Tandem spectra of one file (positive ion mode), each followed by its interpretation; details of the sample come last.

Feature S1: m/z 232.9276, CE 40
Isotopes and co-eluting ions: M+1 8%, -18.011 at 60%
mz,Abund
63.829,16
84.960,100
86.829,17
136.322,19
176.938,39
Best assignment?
Likely inorganic or metal-containing ion. This scan alone may not settle the call. tR 4.8 min.

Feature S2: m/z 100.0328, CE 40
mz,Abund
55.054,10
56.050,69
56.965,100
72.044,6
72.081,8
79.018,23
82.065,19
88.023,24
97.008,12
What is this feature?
Not annotated. The spectrum may be mixed. tR 5.0 min.

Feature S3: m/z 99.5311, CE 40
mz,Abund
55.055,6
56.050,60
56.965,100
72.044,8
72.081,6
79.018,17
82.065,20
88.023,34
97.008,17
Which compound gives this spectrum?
No confident match or formula. The spectrum may be mixed. tR 5.0 min.

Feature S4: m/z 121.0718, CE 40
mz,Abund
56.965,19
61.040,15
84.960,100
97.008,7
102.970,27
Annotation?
Tentative composition C2H9N4O2+. The call may need more than this one scan. Much of the strong signal is not assigned to this ion. The spectrum may be mixed. tR 5.2 min.

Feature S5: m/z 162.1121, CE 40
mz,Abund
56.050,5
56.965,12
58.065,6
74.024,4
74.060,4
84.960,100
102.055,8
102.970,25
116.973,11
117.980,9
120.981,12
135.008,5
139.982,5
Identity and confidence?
Tentative composition C7H16NO3+. The call may need more than this one scan. Much of the strong signal is not assigned to this ion. The spectrum may be mixed. tR 5.3 min.

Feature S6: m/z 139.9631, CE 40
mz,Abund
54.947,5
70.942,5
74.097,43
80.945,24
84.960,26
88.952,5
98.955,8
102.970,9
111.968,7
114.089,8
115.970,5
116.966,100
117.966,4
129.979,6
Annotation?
Likely inorganic or metal-containing ion. The spectrum may be mixed. tR 5.3 min.

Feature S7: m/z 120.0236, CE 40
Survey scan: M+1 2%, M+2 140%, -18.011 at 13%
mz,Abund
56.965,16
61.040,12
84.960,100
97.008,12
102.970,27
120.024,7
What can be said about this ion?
Likely inorganic or metal-containing ion. tR 5.3 min.

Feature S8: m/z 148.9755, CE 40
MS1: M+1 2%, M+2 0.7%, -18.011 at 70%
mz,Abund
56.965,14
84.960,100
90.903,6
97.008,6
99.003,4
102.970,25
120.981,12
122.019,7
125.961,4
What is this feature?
Likely inorganic or metal-containing ion. tR 5.4 min.

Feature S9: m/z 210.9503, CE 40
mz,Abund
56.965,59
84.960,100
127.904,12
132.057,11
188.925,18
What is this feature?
Likely inorganic or metal-containing ion. The spectrum may be mixed. tR 5.4 min.

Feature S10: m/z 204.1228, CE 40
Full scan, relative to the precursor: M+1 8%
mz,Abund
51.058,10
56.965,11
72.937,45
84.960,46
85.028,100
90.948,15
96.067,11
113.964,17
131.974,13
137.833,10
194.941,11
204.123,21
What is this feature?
Ion formula C9H18NO4+; adduct and structure open. This scan alone may not settle the call. Much of the strong signal is not assigned to this ion. tR 5.5 min.

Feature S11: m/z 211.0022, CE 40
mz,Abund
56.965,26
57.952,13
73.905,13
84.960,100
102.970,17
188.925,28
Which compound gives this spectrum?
Likely inorganic or metal-containing ion. The spectrum may be mixed. tR 5.5 min.

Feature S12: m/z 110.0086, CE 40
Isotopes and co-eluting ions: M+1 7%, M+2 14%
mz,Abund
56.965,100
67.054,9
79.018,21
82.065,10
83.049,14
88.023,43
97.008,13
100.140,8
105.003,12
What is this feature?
Unknown. tR 5.6 min.

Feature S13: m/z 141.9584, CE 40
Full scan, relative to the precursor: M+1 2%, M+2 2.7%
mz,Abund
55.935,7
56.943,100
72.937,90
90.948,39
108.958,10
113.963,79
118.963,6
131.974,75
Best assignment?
Likely inorganic or metal-containing ion. tR 5.6 min.

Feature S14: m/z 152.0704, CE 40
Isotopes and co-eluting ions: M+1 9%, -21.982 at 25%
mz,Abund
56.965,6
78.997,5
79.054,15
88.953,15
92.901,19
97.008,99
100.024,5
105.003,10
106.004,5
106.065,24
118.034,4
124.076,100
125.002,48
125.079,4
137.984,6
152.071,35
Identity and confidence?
Ion formula C8H10NO2+; adduct and structure open. Much of the strong signal is not assigned to this ion. tR 5.6 min.

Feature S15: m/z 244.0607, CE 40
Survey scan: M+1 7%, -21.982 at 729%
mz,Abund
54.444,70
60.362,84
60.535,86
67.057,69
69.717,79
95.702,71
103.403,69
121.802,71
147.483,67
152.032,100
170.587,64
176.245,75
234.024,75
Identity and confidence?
Ion formula C8H15NNaO4S+; adduct and structure open. This ion alone may not settle the call. Much of the strong signal is not assigned to this ion. tR 5.6 min.

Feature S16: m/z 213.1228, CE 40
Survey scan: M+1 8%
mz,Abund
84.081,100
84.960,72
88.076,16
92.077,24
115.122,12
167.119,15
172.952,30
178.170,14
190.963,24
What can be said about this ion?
Tentative composition C10H17N2O3+. The call may need more than this one scan. Much of the strong signal is not assigned to this ion. tR 5.7 min.

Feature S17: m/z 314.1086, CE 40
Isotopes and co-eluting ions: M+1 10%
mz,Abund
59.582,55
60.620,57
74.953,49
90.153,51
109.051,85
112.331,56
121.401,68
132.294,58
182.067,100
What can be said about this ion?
Ion formula C11H16N5O6+; adduct and structure open. This scan alone may not settle the call. Much of the strong signal is not assigned to this ion. tR 5.7 min.

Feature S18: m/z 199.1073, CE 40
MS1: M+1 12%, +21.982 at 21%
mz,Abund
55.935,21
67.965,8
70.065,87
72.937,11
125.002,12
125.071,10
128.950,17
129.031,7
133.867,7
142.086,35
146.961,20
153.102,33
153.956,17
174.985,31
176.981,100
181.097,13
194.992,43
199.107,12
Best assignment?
Ion formula C9H15N2O3+; adduct and structure open. Much of the strong signal is not assigned to this ion. tR 5.8 min.

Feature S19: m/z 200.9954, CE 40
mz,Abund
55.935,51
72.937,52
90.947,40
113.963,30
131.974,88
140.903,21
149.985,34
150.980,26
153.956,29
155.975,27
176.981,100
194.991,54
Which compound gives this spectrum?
Likely inorganic or metal-containing ion. The spectrum may be mixed. tR 5.9 min.

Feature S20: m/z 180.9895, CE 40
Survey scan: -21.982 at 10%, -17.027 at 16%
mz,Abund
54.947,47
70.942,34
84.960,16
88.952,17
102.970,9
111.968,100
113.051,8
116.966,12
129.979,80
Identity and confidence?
Likely inorganic or metal-containing ion. tR 6.0 min.

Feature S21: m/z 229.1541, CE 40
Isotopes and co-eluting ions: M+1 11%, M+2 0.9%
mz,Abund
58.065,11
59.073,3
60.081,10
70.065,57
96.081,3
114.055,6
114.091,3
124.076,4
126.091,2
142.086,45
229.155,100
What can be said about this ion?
Tentatively Tmap, CC(C(=O)N1CCCC1C(=O)[O-])[N+](C)(C)C (C11H21N2O3, [M]+). Likely class: Carboxylic acids and derivatives. tR 6.0 min.
Assigned peaks: 229.155 = C11H21N2O3+ precursor; 142.086 = C7H12NO2+ (loss of C4H9NO); 126.091 = C7H12NO+; 124.076 = C7H10NO+; 114.091 = C6H12NO+; 114.055 = C5H8NO2+; 96.081 = C6H10N+; 70.065 = C4H8N+; 60.081 = C3H10N+; 58.065 = C3H8N+
Possible structures for C11H20N2O3 [M]+ (probability): Tmap, CC(C(=O)N1CCCC1C(=O)[O-])[N+](C)(C)C (0.70); other (0.30)

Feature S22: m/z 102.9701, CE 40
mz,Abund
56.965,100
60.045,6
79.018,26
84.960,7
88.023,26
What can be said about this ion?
Mass differences fit CH2O2 to 56.965. The spectrum may be mixed. tR 6.0 min.

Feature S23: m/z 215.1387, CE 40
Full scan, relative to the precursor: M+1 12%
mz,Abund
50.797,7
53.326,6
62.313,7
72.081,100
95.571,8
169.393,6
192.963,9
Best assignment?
Tentative composition C10H19N2O3+. This scan alone may not settle the call. tR 6.0 min.
Assigned peaks: 72.081 = C4H10N+

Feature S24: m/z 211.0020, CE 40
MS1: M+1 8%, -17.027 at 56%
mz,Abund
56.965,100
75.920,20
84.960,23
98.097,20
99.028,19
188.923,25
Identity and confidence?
Likely inorganic or metal-containing ion. tR 6.0 min.

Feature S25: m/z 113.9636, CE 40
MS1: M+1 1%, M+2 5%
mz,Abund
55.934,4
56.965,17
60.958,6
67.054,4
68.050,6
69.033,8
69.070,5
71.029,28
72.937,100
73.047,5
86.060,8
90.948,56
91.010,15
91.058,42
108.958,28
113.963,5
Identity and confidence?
Reads as iron adduct ion (FeC2H4NO+). tR 6.1 min.

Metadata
Sample origin: Canis lupus familiaris
Instrument: Thermo Q Exactive Orbitrap
Material: serum
Sample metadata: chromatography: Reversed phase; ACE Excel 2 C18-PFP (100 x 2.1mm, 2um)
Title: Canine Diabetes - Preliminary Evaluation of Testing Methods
